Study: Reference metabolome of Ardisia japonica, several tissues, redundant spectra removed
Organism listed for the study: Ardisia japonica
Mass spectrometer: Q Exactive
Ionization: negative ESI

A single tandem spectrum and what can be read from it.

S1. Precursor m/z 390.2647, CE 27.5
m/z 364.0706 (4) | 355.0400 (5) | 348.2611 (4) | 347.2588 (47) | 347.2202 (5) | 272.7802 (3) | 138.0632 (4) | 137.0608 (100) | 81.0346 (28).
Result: Tentative composition C23H36NO4-. (p = 0.79).
Peak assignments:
- 81.0346 = C5H5O-
- 137.0608 = C8H9O2-
- 347.2588 = C22H35O3- (loss of HNCO)
